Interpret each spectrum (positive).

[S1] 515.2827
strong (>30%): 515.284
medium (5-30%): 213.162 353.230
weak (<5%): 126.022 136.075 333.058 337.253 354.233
Ion formula probably C24H44NaO10+. It comes off at 4.7 min.
Peak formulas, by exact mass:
  515.284: precursor
  353.230: C18H34NaO5+ (loss of C6H10O5)

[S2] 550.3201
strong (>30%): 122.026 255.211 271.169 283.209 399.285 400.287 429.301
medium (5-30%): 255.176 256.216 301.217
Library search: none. No formula scored well. It comes off at 4.9 min.

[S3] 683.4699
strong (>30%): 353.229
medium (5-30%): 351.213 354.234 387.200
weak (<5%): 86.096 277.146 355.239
Ion formula probably C36H68NaO10+. It comes off at 5.1 min.
Peak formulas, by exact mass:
  387.200: C19H31O8+
  353.229: C18H34NaO5+
  351.213: C18H32NaO5+

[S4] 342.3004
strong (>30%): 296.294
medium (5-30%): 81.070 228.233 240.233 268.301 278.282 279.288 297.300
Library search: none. Candidate ion formulas, none certain: C20H40NO3+ (39% of fragment height). If right, neutral C20H39NO3, [M+H]+. Assuming C20H40NO3+: fragments: 296.294 C19H38NO+, 81.070 C6H9+. Neutral losses: CH2O2 to 296.294. It comes off at 6.1 min.

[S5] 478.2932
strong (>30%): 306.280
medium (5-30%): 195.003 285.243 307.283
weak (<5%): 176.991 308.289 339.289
Ion formula C23H45NO7P+; adduct and structure open. It comes off at 6.5 min.

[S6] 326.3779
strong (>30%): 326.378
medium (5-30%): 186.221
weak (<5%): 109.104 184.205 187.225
Likely Didecyl-dimethylammonium, CCCCCCCCCC[N+](C)(C)CCCCCCCCCC or a close isomer (C22H48N, [M]+). Class: Organonitrogen compounds. A better scan would help confirm this. It comes off at 6.6 min.
Candidates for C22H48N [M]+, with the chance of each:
  Didecyl-dimethylammonium, CCCCCCCCCC[N+](C)(C)CCCCCCCCCC, p=73%
  none of these, p=27%
Peak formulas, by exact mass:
  326.378: precursor
  186.221: C12H28N+ (loss of C10H20)

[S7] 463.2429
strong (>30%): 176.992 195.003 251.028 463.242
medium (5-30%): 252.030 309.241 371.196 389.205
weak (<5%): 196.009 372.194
A weak lead: LPG O-14:1, C20H41O8P, [M+Na]+. It comes off at 6.7 min.
Peak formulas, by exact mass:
  463.242: precursor
  389.205: C17H35NaO6P+ (loss of C3H6O2)
  371.196: C17H33NaO5P+ (loss of C3H8O3)
  309.241: C19H33O3+ (loss of CH8NaO5P)
  251.028: C6H13NaO7P+
  195.003: C3H9NaO6P+
  176.992: C3H7NaO5P+

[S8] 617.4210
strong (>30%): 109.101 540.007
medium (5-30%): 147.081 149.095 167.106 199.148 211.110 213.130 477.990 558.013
Likely formula C40H56O5 ([M+H]+, ion C40H57O5+). Class: Prenol lipids. It comes off at 7.4 min.
Candidates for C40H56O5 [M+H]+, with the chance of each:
  Fucoxanthinol, CC(C=C=C1C(C)(C)CC(O)CC1(C)O)=CC=CC(C)=CC=CC=C(C)C=CC=C(C)C(=O)CC12OC1(C)CC(O)CC2(C)C, p=44%
  Allenicmytiloxanthin, CC(C=C=C1C(C)(C)CC(O)CC1(C)O)=CC=CC(C)=CC=CC=C(C)C=CC=C(C)C(O)=CC(=O)C1(C)CC(O)CC1(C)C, p=5%
  CC(C=CC=C(C)C=CC12OC1(C)CC(O)CC2(C)C)=CC=CC=C(C)C=CC=C(C=C=C1C(C)(C)CC(O)CC1(C)O)CO, p=5%
  none of these, p=46%
Peak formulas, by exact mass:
  211.110: C15H15O+
  199.148: C15H19+
  167.106: C10H15O2+
  149.095: C10H13O+
  147.081: C10H11O+
  109.101: C8H13+

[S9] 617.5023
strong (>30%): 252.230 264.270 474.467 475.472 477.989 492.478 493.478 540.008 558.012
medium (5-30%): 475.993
Ion formula probably C34H70N2O5P+. It comes off at 9.0 min.

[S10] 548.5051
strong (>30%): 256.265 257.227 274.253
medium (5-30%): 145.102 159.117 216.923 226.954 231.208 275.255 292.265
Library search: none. No formula scored well. It comes off at 10.6 min.

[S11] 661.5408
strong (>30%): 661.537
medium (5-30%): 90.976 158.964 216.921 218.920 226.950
Reads as inorganic or metal-containing ion. It comes off at 11.5 min.

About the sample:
Organism or sample type: Kyphosus
MS platform: maXis
Run details: method: polar C18, ESI positive, DDA, maXis HD; extract: 50% MeOH/H2O; gut section: midgut 3; material: gut digesta
Title: Fishgut Samples from Kona June 2019
Accession: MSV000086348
